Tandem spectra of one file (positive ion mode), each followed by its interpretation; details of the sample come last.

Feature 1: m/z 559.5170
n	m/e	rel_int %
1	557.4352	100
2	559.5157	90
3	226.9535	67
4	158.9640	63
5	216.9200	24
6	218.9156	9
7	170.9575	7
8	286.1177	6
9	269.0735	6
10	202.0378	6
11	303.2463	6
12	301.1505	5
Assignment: Reads as inorganic or metal-containing ion. Estimated probability 0.80. Retention time: 9.9 min.

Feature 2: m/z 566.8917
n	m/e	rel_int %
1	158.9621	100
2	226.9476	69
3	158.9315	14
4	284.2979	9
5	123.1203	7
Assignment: Reads as inorganic or metal-containing ion. This scan alone may not settle the call. Estimated probability 0.77. Retention time: 9.9 min.

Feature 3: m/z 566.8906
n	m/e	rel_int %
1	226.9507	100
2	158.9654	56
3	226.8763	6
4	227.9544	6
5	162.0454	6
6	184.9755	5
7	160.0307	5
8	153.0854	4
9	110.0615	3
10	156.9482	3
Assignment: Reads as inorganic or metal-containing ion. Estimated probability 0.80. Retention time: 10.0 min.

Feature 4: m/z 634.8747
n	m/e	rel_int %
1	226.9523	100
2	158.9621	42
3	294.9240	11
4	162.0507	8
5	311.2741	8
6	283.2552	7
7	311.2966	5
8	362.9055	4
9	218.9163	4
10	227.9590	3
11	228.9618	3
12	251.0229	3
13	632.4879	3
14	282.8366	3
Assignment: Reads as inorganic or metal-containing ion. Estimated probability 0.80. Retention time: 10.1 min.

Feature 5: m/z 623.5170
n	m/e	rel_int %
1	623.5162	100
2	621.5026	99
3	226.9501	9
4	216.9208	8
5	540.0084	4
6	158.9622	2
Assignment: Reads as inorganic or metal-containing ion. Estimated probability 0.80. Retention time: 10.2 min.

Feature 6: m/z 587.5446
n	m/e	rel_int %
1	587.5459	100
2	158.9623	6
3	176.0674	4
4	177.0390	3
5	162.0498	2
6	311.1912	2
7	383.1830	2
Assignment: Reads as inorganic or metal-containing ion. This scan alone may not settle the call. Estimated probability 0.78. Retention time: 10.6 min.

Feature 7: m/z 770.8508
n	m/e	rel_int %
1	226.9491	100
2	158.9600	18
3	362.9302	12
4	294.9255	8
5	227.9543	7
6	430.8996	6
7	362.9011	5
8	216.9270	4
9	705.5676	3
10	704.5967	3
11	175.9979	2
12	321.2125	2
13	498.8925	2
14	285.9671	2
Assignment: Reads as salt cluster ion (C11H7O18F6Na10+). Estimated probability 0.90. Retention time: 10.8 min.

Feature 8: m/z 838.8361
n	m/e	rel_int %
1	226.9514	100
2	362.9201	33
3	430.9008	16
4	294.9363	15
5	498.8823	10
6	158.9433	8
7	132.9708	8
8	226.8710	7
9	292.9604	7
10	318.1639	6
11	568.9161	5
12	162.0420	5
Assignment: Reads as salt cluster ion (C9H8O17F12P2Na7+). This scan alone may not settle the call. Estimated probability 0.74. Retention time: 10.9 min.

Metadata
Source given for the study: animalia
Instrument: maXis
Preparation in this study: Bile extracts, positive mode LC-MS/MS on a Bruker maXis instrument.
Material: bile
Method: positive mode LC-MS/MS, maXis
Title: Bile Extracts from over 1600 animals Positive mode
Keywords: Bile Acids, Animals, Bile Salts
